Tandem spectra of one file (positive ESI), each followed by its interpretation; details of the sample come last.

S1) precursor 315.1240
93.070,2
105.034,26 "C7H5O+ benzoyl"
109.101,3
120.093,2
121.063,2
125.060,2
130.052,2
139.115,2
149.060,100 "C9H9O2+ (piece *CCOC(=O)c1ccccc1)"
150.063,12
163.085,3
167.108,2
195.080,2
230.133,2
283.188,2
298.203,2
303.155,2
313.199,4
Call: [M+H]+ of C18H18O5, probably Diethylene glycol dibenzoate, O=C(OCCOCCOC(=O)c1ccccc1)c1ccccc1. (p = 0.80). It comes off at 3.3 min.
Structure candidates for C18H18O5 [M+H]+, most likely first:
Diethylene glycol dibenzoate, O=C(OCCOCCOC(=O)c1ccccc1)c1ccccc1 (80%)
not listed (20%)

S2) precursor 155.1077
79.054,9 "C6H7+ (C3H8O2 lost)"
82.071,7
83.085,8 "C6H11+ (C3H4O2 lost)"
85.030,48
92.014,7
93.070,18 "C7H9+ (C2H6O2 lost)"
95.060,6
95.086,100 "C7H11+ (C2H4O2 lost)"
99.046,7
99.080,14 "C6H11O+ (C3H4O lost)"
101.023,10
109.101,57
111.044,8 "C6H7O2+ (C3H8 lost)"
111.081,11 "C7H11O+ (C2H4O lost)"
113.963,9
119.086,22 "C9H11+ (2 H2O lost)"
137.097,20 "C9H13O+ (H2O lost)"
155.106,56 "C9H15O2+ precursor"
Call: Ion C9H15O2+, likely [M+H]+ of C9H14O2; structure open. (p = 0.88). It comes off at 3.4 min.
Structure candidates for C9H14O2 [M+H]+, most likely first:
5-pent-1-enyloxolan-2-one, CCCC=CC1CCC(=O)O1 (13%)
5-(3-methylbut-1-enyl)oxolan-2-one, CC(C)C=CC1CCC(=O)O1 (4%)
not listed (83%)

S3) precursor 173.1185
84.963,6
85.028,16 "C4H5O2+ (C5H12O lost)"
95.087,28 "C7H11+ (C2H6O3 lost)"
99.083,7
109.100,13
111.011,5
119.085,9
128.985,5
131.087,4
137.097,23 "C9H13O+ (2 H2O lost)"
145.105,8
148.038,4
148.979,4
149.059,4
151.941,6
155.107,100 "C9H15O2+ (H2O lost)"
156.111,11
158.101,4
Call: Ion C9H17O3+, likely [M+H]+ of C9H16O3; structure open. This scan alone may not settle the call. (p = 0.88). It comes off at 3.3 min.
Structure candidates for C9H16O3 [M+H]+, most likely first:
Hexacyclonate, O=C(O)CC1(CO)CCCCC1 (20%)
6-(2-hydroxybutyl)oxan-2-one, CCC(O)CC1CCCC(=O)O1 (7%)
FA 9:1+1O, O=CCCCCCCCC(=O)O (7%)
8-oxo-nonanoic acid, CC(=O)CCCCCCC(=O)O (6%)
not listed (60%)

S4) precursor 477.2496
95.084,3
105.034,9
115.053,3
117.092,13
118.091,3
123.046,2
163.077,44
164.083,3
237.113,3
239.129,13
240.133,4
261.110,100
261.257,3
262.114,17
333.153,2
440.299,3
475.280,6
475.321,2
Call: Ion formula probably C26H37O8+. Another ion of the same compound would help confirm this. It comes off at 3.6 min.

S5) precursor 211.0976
85.063,2
93.071,2
95.051,3
95.082,2
99.045,4 "C5H7O2+"
100.075,2
101.061,2
105.034,46 "C7H5O+"
105.069,6
106.037,3
119.088,4
133.101,2
149.061,100 "C9H9O2+ (C2H6O2 lost)"
150.062,6
151.069,2
175.114,2
175.147,3
193.120,8
Call: Ion C11H15O4+, likely [M+H]+ of C11H14O4; structure open. This scan alone may not settle the call. (p = 0.91). It comes off at 3.7 min.
Structure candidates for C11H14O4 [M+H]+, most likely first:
2-(2-Hydroxyethoxy)ethyl benzoate, O=C(OCCOCCO)c1ccccc1 (34%)
2-(methoxymethoxy)ethyl benzoate, COCOCCOC(=O)c1ccccc1 (26%)
2-(1-hydroxyethoxy)ethyl benzoate, CC(O)OCCOC(=O)c1ccccc1 (3%)
not listed (37%)

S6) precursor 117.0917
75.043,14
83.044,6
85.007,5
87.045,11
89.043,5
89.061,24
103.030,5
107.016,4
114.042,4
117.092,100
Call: The ion is C6H13O2+. This scan alone may not settle the call. It comes off at 3.3 min.

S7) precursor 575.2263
125.096,6 "C8H13O+"
166.091,5
169.019,6
191.107,6 "C12H15O2+"
233.079,7 "C11H14NaO4+"
241.168,5
261.112,48 "C13H18NaO4+"
262.118,12
335.218,10
337.107,100
338.108,29
350.241,5
365.134,28
518.330,12
519.330,9
572.319,7
573.301,5
573.350,5
Call: Ion C31H36NaO9+, likely [M+Na]+ of C31H36O9; structure open. This scan alone may not settle the call. (p = 0.74). It comes off at 3.7 min.

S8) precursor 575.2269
83.089,3
97.066,4 "C6H9O+"
160.993,3
161.100,2
163.114,2
209.141,2
243.167,2
251.139,2
261.112,52
262.114,13
310.176,2
335.179,5
337.106,100 "C18H18NaO5+"
338.111,15
339.118,6
353.243,2
365.136,7 "C20H22NaO5+"
573.333,4
Call: Ion formula probably C31H36NaO9+. (p = 0.60). It comes off at 3.6 min.

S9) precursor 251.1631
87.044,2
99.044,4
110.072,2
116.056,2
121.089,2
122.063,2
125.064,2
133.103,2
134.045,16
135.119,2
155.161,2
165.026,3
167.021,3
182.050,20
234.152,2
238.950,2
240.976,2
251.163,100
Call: Low-mass fragments fit 110.072 C5H8N3+, 87.044 C4H7O2+. It comes off at 3.4 min.

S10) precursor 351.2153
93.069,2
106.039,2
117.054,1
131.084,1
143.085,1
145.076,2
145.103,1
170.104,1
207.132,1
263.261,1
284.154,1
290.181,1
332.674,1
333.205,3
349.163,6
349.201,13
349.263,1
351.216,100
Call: Ion formula probably C18H32NaO5+. It comes off at 3.3 min.

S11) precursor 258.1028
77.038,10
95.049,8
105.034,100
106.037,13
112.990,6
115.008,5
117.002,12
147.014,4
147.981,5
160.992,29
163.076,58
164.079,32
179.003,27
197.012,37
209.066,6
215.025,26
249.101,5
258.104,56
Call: Likely calcium adduct ion: CaC10H20NO4+. (p = 0.52). It comes off at 3.5 min.

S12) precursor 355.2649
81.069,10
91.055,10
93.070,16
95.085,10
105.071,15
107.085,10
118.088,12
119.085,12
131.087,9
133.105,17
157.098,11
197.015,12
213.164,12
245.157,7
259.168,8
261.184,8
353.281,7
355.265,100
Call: Ion formula probably C24H35O2+. May be an in-source fragment. It comes off at 3.4 min.

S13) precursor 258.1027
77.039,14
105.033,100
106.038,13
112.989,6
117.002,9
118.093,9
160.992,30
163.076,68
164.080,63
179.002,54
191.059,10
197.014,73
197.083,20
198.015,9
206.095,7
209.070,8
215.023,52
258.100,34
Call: Likely calcium adduct ion: CaC10H20NO4+. (p = 0.52). It comes off at 3.5 min.

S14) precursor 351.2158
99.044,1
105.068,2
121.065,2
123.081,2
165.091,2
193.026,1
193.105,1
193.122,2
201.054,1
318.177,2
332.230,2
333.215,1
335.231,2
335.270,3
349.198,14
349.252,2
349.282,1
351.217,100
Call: Ion formula probably C18H32NaO5+. This scan alone may not settle the call. It comes off at 3.3 min.

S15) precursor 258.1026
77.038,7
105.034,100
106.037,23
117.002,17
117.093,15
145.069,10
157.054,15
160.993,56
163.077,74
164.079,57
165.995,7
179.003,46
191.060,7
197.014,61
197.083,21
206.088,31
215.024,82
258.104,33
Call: Likely calcium adduct ion: CaC10H20NO4+. (p = 0.52). It comes off at 3.5 min.

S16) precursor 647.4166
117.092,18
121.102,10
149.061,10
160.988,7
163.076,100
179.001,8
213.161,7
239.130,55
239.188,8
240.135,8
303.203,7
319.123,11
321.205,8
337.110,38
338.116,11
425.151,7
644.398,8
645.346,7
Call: Low-mass fragments fit 121.102 C9H13+, 117.092 C6H13O2+. It comes off at 3.6 min.

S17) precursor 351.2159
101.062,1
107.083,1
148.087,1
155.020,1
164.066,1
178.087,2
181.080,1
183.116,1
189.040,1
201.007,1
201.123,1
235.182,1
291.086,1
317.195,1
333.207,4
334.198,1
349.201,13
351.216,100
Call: Ion formula probably C18H32NaO5+. This scan alone may not settle the call. It comes off at 3.3 min.

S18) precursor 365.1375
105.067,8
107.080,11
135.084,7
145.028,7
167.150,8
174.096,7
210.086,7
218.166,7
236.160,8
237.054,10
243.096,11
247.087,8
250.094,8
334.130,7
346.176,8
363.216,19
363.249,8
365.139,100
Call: Ion formula probably C20H22NaO5+. This scan alone may not settle the call. It comes off at 3.7 min.

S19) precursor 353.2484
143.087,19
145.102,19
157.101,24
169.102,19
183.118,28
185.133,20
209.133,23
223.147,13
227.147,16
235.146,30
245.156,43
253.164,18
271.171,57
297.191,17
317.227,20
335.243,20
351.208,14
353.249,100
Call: The ion is C24H33O2+. This scan alone may not settle the call. It comes off at 3.6 min.

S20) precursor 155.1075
79.055,6 "C6H7+ (C3H8O2 lost)"
81.068,4
85.029,28 "C4H5O2+ (C5H10 lost)"
93.069,20
95.086,100 "C7H11+ (C2H4O2 lost)"
96.089,7
99.047,4
99.080,8 "C6H11O+ (C3H4O lost)"
101.061,4
109.101,41
113.059,10 "C6H9O2+ (C3H6 lost)"
113.967,6
119.086,24 "C9H11+ (2 H2O lost)"
127.112,14 "C8H15O+ (CO lost)"
131.972,4
136.993,4
137.098,23 "C9H13O+ (H2O lost)"
155.108,81 "C9H15O2+ precursor"
Call: Ion C9H15O2+, likely [M+H]+ of C9H14O2; structure open. This scan alone may not settle the call. (p = 0.92). It comes off at 3.3 min.
Structure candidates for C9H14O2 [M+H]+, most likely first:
Octahydrocoumarin, trans-(-)-, O=C1CCC2CCCCC2O1 (30%)
5-pent-1-enyloxolan-2-one, CCCC=CC1CCC(=O)O1 (16%)
5-(3-methylbut-1-enyl)oxolan-2-one, CC(C)C=CC1CCC(=O)O1 (4%)
5-(2,2-dimethylcyclopropyl)oxolan-2-one, CC1(C)CC1C1CCC(=O)O1 (3%)
not listed (47%)

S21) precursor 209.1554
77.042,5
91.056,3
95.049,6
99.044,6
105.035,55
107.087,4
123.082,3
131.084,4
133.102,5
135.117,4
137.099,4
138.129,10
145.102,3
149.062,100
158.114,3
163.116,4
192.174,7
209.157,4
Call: The ion is C13H21O2+. This scan alone may not settle the call. Much of the strong signal is not assigned to this ion. It comes off at 3.3 min.

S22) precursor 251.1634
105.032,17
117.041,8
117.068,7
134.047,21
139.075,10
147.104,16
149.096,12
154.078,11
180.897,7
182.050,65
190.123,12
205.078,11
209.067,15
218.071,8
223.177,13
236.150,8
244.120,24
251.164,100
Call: Unknown. It comes off at 3.4 min.

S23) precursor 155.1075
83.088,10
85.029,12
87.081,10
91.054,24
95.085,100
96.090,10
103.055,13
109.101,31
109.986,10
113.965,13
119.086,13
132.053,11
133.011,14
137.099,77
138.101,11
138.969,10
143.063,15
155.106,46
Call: The ion is C9H15O2+. It comes off at 3.2 min.

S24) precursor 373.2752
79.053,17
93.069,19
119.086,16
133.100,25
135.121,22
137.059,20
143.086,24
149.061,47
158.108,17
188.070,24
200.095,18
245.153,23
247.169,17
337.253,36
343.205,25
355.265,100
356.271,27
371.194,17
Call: Mass differences fit H2O to 355.265, 2 H2O to 337.253. Low-mass fragments fit 143.086 C11H11+, 119.086 C9H11+. It comes off at 3.2 min.

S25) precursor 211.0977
77.040,7 "C6H5+ phenyl"
81.068,4
84.956,4
95.049,4 "C6H7O+"
95.086,6 "C7H11+"
100.075,7
105.034,69 "C7H5O+ benzoyl"
106.036,5
113.060,4 "C6H9O2+ (C5H6O2 lost)"
136.107,3
149.061,100 "C9H9O2+ (piece *CCOC(=O)c1ccccc1)"
150.064,7
151.078,3
153.093,4
155.070,3
185.015,3
192.147,5
205.001,4
Call: [M+H]+ of C11H14O4, probably 2-(2-Hydroxyethoxy)ethyl benzoate, O=C(OCCOCCO)c1ccccc1. (p = 0.72). It comes off at 3.7 min.
Structure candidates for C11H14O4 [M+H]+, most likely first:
2-(2-Hydroxyethoxy)ethyl benzoate, O=C(OCCOCCO)c1ccccc1 (72%)
not listed (28%)

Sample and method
Organism or sample type: Homo sapiens
MS platform: maXis
Preparation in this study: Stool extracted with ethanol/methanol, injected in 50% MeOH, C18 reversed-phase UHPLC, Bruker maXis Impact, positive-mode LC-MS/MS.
Sample metadata: material: stool; extract: ethanol extraction; recent antibiotic use: <1 month
Title: CMI - UVA Fecal Metabolomics 10.11.2018
